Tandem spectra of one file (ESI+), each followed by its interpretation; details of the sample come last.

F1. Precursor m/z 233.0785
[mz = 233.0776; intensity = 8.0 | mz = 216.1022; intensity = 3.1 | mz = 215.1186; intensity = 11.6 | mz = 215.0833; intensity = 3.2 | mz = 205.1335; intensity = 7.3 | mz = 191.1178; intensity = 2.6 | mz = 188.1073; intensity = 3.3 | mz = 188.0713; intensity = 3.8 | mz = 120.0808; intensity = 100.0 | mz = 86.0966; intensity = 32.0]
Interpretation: Small ions: 86.0966 C5H12N+. RT = 2.7 min

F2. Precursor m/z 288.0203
[mz = 288.0199; intensity = 39.7; ion = precursor | mz = 159.0103; intensity = 14.1; ion = C6H7O3S+ | mz = 158.0066; intensity = 10.9 | mz = 157.0148; intensity = 100.0 | mz = 156.0113; intensity = 80.0; ion = C6H6NO2S+ | mz = 132.0136; intensity = 4.0 | mz = 109.0477; intensity = 36.9 | mz = 108.0443; intensity = 33.9; ion = C6H6NO+ | mz = 93.0526; intensity = 4.5 | mz = 92.0494; intensity = 4.3; ion = C6H6N+]
Interpretation: Composition C10H11ClN3O3S+; not identified further. Confidence 0.94. RT = 2.2 min

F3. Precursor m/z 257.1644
[mz = 257.1645; intensity = 100.0; ion = precursor | mz = 193.1384; intensity = 7.5 | mz = 170.0964; intensity = 6.1; ion = C12H12N+ | mz = 143.0853; intensity = 10.7; ion = C11H11+ | mz = 126.0549; intensity = 5.9 | mz = 123.1167; intensity = 8.7; ion = C9H15+ | mz = 102.0913; intensity = 16.3; ion = C5H12NO+ | mz = 98.0600; intensity = 10.4; ion = C5H8NO+ | mz = 86.0600; intensity = 10.0; ion = C4H8NO+ | mz = 81.0700; intensity = 4.5; ion = C6H9+]
Interpretation: Ion formula probably C16H21N2O+. Another ion of the same compound would help confirm this. Confidence 0.60. RT = 2.1 min

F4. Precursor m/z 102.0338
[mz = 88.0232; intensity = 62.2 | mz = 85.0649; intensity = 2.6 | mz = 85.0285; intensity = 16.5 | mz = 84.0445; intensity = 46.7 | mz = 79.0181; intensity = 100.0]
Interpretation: Unassigned. RT = 2.5 min

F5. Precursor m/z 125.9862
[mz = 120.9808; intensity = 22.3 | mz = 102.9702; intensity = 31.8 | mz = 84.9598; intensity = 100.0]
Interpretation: Likely calcium adduct ion: CaC3H4NO2+. Confidence 0.65. RT = 2.8 min

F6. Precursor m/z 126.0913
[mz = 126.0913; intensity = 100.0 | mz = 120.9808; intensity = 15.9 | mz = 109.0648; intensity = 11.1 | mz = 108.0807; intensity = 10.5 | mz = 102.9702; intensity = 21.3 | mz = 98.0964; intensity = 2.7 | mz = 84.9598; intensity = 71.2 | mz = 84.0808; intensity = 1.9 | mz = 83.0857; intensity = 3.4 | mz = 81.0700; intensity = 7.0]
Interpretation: Composition C7H12NO+; not identified further. RT = 1.8 min

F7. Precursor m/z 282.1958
[mz = 282.1954; intensity = 35.4; ion = precursor | mz = 255.1854; intensity = 33.0; ion = C17H23N2+ | mz = 193.0971; intensity = 7.8 | mz = 186.1277; intensity = 38.7; ion = C13H16N+ | mz = 183.1492; intensity = 6.8 | mz = 172.1120; intensity = 8.5; ion = C12H14N+ | mz = 165.1022; intensity = 4.5 | mz = 123.0916; intensity = 100.0; ion = C7H11N2+ | mz = 109.0761; intensity = 5.6; ion = C6H9N2+ | mz = 86.0964; intensity = 4.4; ion = C5H12N+]
Interpretation: Composition C18H24N3+; not identified further. This scan alone may not settle the call. Confidence 0.92. RT = 2.5 min

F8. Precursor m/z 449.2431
[mz = 449.2473; intensity = 21.0; ion = precursor | mz = 336.1574; intensity = 7.4; ion = C13H26N3O5S+ | mz = 279.1369; intensity = 22.1; ion = C11H23N2O4S+ | mz = 215.1392; intensity = 5.6; ion = C10H19N2O3+ | mz = 171.1128; intensity = 6.8; ion = C8H15N2O2+ | mz = 166.0533; intensity = 100.0; ion = C5H12NO3S+ | mz = 149.0267; intensity = 6.1; ion = C5H9O3S+ | mz = 143.1178; intensity = 7.0; ion = C7H15N2O+ | mz = 86.0965; intensity = 83.6; ion = C5H12N+ | mz = 75.0265; intensity = 8.2; ion = C3H7S+]
Interpretation: Ion C19H37N4O6S+, likely [M+H]+ of C19H36N4O6S; structure open. Confidence 0.82. RT = 1.8 min.
Possible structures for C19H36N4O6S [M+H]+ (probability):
  CC(C)CC(N)C(=O)NCC(=O)NC(CC(C)C)C(=O)NC(CCS(C)=O)C(=O)O (in silico): 0.08
  CCC(C)C(N)C(=O)NCC(=O)NC(CC(C)C)C(=O)NC(CCS(C)=O)C(=O)O (in silico): 0.03
  other: 0.89

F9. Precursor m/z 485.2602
[mz = 243.1338; intensity = 100.0; ion = C11H19N2O4+ | mz = 225.1234; intensity = 8.3; ion = C11H17N2O3+ | mz = 197.1284; intensity = 70.8; ion = C10H17N2O2+ | mz = 141.0657; intensity = 4.5; ion = C6H9N2O2+ | mz = 132.1018; intensity = 50.8; ion = C6H14NO2+ | mz = 129.0658; intensity = 4.6; ion = C5H9N2O2+ | mz = 102.0913; intensity = 4.0; ion = C5H12NO+ | mz = 86.0965; intensity = 36.4; ion = C5H12N+ | mz = 84.0444; intensity = 19.4; ion = C4H6NO+]
Interpretation: Ion formula probably C22H37N4O8+. Class: Carboxylic acids and derivatives. Confidence 0.90. RT = 1.9 min

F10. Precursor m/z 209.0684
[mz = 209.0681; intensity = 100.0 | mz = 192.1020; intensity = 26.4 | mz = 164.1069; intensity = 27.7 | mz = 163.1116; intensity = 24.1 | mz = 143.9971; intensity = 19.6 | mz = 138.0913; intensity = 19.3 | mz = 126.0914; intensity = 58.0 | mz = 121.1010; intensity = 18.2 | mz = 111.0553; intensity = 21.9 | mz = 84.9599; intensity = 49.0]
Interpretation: Ion formula probably C11H10N2NaO+. Another ion of the same compound would help confirm this. RT = 2.7 min

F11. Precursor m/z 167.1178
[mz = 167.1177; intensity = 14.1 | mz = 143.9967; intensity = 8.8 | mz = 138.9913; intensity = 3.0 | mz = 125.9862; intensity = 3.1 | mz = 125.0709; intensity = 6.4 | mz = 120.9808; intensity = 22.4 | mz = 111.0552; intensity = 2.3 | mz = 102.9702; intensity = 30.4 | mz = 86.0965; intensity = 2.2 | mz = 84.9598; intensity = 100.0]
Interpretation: Ion formula probably C9H15N2O+. This scan alone may not settle the call. Much of the strong signal is not assigned to this ion. RT = 2.6 min

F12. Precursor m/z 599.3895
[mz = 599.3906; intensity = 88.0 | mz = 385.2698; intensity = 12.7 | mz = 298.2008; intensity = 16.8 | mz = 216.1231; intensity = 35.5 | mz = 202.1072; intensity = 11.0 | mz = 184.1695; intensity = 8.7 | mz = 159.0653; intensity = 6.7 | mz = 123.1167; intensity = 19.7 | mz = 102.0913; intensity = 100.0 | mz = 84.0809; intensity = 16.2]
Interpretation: Small ions: 123.1167 C9H15+, 84.0809 C5H10N+. Tentative formulas, best first: C31H55N2O9+ (score 0.30, explains 100%). RT = 2.1 min

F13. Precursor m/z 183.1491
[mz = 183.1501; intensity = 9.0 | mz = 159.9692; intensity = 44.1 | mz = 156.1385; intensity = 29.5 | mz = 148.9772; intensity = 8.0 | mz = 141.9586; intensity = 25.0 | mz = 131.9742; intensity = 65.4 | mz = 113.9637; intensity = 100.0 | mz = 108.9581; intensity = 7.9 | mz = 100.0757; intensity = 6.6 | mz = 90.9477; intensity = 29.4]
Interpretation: Ion formula probably C10H19N2O+. This scan alone may not settle the call. Much of the strong signal is not assigned to this ion. RT = 2.8 min

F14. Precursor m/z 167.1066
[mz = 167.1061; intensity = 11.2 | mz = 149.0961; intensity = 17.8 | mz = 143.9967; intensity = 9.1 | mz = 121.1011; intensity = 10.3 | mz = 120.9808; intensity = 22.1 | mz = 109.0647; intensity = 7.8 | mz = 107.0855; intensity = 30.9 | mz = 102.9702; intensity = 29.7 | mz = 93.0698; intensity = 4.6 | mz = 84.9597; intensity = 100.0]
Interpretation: Ion formula probably C10H15O2+. May be an in-source fragment. Much of the strong signal is not assigned to this ion. RT = 2.2 min

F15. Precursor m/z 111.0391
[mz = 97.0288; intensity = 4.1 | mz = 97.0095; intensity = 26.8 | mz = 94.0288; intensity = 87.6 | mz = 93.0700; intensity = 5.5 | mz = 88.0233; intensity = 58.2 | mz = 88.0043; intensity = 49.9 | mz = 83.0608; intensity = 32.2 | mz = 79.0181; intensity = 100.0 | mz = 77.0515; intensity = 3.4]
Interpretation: Not annotated. RT = 2.6 min

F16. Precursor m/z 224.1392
[mz = 224.1410; intensity = 36.4; ion = precursor | mz = 207.1493; intensity = 2.5 | mz = 207.1130; intensity = 3.5 | mz = 180.1495; intensity = 28.6; ion = C10H18N3+ | mz = 179.1179; intensity = 2.2 | mz = 165.1019; intensity = 2.2 | mz = 163.1229; intensity = 100.0; ion = C10H15N2+ | mz = 155.0814; intensity = 7.1; ion = C7H11N2O2+ | mz = 111.0916; intensity = 27.4; ion = C6H11N2+ | mz = 110.0599; intensity = 2.6]
Interpretation: Composition C11H18N3O2+; not identified further. This scan alone may not settle the call. Confidence 0.92. RT = 1.8 min

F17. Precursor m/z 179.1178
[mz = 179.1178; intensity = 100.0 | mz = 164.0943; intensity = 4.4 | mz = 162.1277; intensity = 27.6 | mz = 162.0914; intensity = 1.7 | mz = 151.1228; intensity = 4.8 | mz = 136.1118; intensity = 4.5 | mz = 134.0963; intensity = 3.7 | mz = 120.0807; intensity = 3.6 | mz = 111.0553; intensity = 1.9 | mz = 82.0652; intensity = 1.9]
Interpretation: Composition C10H15N2O+; not identified further. RT = 2.2 min

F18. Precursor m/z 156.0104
[mz = 156.0116; intensity = 13.5; ion = precursor | mz = 110.0601; intensity = 33.6 | mz = 108.0444; intensity = 100.0; ion = C6H6NO+ | mz = 96.0442; intensity = 4.1; ion = C5H6NO+ | mz = 92.0495; intensity = 46.6; ion = C6H6N+ | mz = 86.0965; intensity = 6.6 | mz = 79.0180; intensity = 2.1 | mz = 78.0341; intensity = 4.1; ion = C5H4N+]
Interpretation: Ion C6H6NO2S+, likely [M+H]+ of C6H5NO2S; structure open. Confidence 0.85. RT = 2.3 min

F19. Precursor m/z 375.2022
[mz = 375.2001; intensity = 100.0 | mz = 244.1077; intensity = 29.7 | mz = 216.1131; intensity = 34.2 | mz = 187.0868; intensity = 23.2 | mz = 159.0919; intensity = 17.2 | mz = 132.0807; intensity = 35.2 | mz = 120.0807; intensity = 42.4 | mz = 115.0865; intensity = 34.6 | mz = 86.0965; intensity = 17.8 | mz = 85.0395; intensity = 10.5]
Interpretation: Tentative formulas, best first: C19H27N4O4+ (score 0.90, explains 98%). If right, neutral C19H26N4O4, [M+H]+. Assuming C19H27N4O4+: main product ions: 244.1077 C13H14N3O2+, 216.1131 C12H14N3O+, 187.0868 C11H11N2O+, 159.0919 C10H11N2+, 132.0807 C9H10N+, 120.0807 C8H10N+, 115.0865 C5H11N2O+, 86.0965 C5H12N+, 85.0395 C3H5N2O+. RT = 2.5 min

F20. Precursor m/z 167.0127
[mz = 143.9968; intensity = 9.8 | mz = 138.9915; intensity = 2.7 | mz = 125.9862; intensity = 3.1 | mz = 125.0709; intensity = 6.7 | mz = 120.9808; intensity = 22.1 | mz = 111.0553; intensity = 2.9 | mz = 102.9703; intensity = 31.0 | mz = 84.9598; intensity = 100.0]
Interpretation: Reads as inorganic or metal-containing ion. Confidence 0.80. RT = 2.6 min

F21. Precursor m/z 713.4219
[mz = 713.4250; intensity = 56.2; ion = precursor | mz = 499.3015; intensity = 16.2; ion = C25H43N2O8+ | mz = 298.2009; intensity = 39.1; ion = C16H28NO4+ | mz = 285.1808; intensity = 10.2; ion = C14H25N2O4+ | mz = 216.1231; intensity = 100.0; ion = C10H18NO4+ | mz = 159.0652; intensity = 20.8; ion = C7H11O4+ | mz = 136.0757; intensity = 15.3; ion = C8H10NO+ | mz = 123.1168; intensity = 29.6; ion = C9H15+ | mz = 84.0809; intensity = 29.5; ion = C5H10N+ | mz = 81.0701; intensity = 9.0; ion = C6H9+]
Interpretation: Ion formula probably C36H61N2O12+. Confidence 0.67. RT = 2.5 min

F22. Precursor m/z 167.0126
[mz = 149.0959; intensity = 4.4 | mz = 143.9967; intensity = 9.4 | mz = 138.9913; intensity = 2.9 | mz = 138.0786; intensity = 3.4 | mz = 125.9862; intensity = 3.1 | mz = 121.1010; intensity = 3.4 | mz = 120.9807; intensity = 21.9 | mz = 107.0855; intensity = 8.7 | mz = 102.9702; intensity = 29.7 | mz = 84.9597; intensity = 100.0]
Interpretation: Reads as inorganic or metal-containing ion. Confidence 0.80. RT = 2.1 min

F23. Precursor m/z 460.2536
[mz = 460.2556; intensity = 43.9; ion = precursor | mz = 184.1694; intensity = 4.1; ion = C11H22NO+ | mz = 159.0654; intensity = 4.6; ion = C7H11O4+ | mz = 145.0495; intensity = 2.9 | mz = 128.1070; intensity = 5.4; ion = C7H14NO+ | mz = 123.1168; intensity = 15.3; ion = C9H15+ | mz = 102.0913; intensity = 100.0; ion = C5H12NO+ | mz = 86.0965; intensity = 2.1 | mz = 84.0809; intensity = 5.8; ion = C5H10N+ | mz = 81.0700; intensity = 5.4; ion = C6H9+]
Interpretation: Ion formula probably C22H38NO9+. This scan alone may not settle the call. Confidence 0.74. RT = 2.4 min

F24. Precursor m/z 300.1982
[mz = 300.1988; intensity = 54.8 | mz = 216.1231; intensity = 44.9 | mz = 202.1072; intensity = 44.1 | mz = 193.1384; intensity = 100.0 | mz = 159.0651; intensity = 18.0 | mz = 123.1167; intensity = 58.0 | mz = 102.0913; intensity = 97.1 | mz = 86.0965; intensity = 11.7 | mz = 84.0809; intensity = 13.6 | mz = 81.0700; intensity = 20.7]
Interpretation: Small ions: 123.1167 C9H15+, 86.0965 C5H12N+, 84.0809 C5H10N+, 81.0700 C6H9+. RT = 2.1 min

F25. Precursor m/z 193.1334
[mz = 193.1335; intensity = 100.0; ion = precursor | mz = 176.1434; intensity = 22.7 | mz = 165.1387; intensity = 1.9; ion = C10H17N2+ | mz = 151.0866; intensity = 12.4; ion = C8H11N2O+ | mz = 150.1277; intensity = 2.8; ion = C10H16N+ | mz = 150.0788; intensity = 5.1; ion = C8H10N2O+• | mz = 137.0703; intensity = 2.3; ion = C7H9N2O+ | mz = 134.0964; intensity = 1.7; ion = C9H12N+ | mz = 120.0806; intensity = 3.2; ion = C8H10N+ | mz = 80.0495; intensity = 1.5; ion = C5H6N+]
Interpretation: Ion C11H17N2O+, likely [M+H]+ of C11H16N2O; structure open. Confidence 0.86. RT = 2.5 min.
Possible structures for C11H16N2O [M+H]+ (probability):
  Le-pyrrolopyrazine B, CC(C)Cc1ncc2n(c1=O)CCC2: 0.20
  3-propan-2-yl-3,4,6,7-tetrahydro-1H-quinoxalin-2-one, CC(C)C1NC2=CCCC=C2NC1=O: 0.03
  other: 0.77

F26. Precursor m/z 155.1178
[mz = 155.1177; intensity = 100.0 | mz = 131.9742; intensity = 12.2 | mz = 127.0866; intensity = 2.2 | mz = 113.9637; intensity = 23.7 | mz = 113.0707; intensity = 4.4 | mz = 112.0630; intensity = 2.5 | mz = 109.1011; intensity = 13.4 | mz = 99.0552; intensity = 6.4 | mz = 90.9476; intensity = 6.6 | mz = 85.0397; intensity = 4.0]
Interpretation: Composition C8H15N2O+; not identified further. Another ion of the same compound would help confirm this. RT = 2.5 min

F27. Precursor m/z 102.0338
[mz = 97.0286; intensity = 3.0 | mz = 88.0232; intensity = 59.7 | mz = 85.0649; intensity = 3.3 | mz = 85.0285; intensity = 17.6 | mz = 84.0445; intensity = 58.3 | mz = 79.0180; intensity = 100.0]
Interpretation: Unknown. RT = 2.1 min

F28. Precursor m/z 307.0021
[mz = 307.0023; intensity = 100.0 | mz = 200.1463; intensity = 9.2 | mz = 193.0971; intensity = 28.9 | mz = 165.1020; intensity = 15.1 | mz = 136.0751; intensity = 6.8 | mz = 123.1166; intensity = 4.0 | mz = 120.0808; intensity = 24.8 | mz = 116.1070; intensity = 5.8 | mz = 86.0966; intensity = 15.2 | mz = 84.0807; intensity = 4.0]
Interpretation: Composition C10H9ClN4NaO2S+; not identified further. Another ion of the same compound would help confirm this. RT = 2.3 min

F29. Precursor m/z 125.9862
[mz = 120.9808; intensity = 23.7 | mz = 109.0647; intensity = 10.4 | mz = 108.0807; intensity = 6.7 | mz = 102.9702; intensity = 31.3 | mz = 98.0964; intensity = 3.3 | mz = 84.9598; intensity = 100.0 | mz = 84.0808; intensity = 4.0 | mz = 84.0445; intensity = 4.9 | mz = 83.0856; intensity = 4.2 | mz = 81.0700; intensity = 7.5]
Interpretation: Likely calcium adduct ion: CaC3H4NO2+. This scan alone may not settle the call. Confidence 0.88. RT = 1.9 min

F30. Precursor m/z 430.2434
[mz = 430.2431; intensity = 36.0; ion = precursor | mz = 216.1228; intensity = 100.0; ion = C10H18NO4+ | mz = 176.0915; intensity = 4.6; ion = C7H14NO4+ | mz = 159.0650; intensity = 24.2; ion = C7H11O4+ from *CCOC(=O)CCC(=O)OC | mz = 123.1166; intensity = 24.0; ion = C9H15+ | mz = 115.0388; intensity = 10.7; ion = C5H7O3+ from *C(=O)CCC(=O)OC | mz = 102.0912; intensity = 7.1; ion = C5H12NO+ | mz = 99.0439; intensity = 5.2; ion = C5H7O2+ | mz = 84.0808; intensity = 6.1; ion = C5H10N+ tetrahydropyridinium (piperidine type) | mz = 81.0699; intensity = 7.3; ion = C6H9+]
Interpretation: [M+H]+ of C21H35NO8, probably COC(=O)CCC(=O)OCCN1C(C)(C)CC(OC(=O)CCC(=O)OC)CC1(C)C. Confidence 0.78. RT = 2.4 min.
Possible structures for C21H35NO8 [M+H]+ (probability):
  COC(=O)CCC(=O)OCCN1C(C)(C)CC(OC(=O)CCC(=O)OC)CC1(C)C: 0.78
  other: 0.22

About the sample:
Species: Homo sapiens
MS platform: Q Exactive
Sample: method: C18 reverse phase, ESI positive, Q Exactive; material: tooth powder; extract: methanol-water (1:1); clinical group: no disease reported
Title: phase2 1000 teeth
Repository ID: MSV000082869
